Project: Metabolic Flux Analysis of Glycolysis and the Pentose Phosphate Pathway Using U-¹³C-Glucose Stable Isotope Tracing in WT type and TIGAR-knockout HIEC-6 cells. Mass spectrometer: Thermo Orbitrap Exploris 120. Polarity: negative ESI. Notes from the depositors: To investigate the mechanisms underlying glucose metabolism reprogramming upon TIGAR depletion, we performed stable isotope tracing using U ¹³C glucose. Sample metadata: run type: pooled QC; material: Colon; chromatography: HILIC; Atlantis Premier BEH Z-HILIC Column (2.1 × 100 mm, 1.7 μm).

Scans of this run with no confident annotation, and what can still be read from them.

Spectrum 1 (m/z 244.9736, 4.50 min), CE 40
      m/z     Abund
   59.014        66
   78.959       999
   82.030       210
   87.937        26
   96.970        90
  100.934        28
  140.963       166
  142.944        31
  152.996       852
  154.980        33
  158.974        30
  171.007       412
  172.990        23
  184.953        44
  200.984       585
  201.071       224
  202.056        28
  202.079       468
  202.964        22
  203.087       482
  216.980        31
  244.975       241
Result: Neutral losses: CO2 to 200.984. Formula: undetermined. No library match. The spectrum may be mixed.

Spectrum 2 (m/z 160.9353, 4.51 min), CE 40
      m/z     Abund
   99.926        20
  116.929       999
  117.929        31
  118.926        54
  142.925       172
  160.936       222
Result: Reads as inorganic or metal-containing ion.

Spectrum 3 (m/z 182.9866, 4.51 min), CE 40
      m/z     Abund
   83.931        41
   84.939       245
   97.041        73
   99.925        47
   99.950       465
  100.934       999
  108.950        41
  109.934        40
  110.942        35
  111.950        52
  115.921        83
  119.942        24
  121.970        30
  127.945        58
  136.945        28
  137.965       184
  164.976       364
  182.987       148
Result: Reads as inorganic or metal-containing ion.
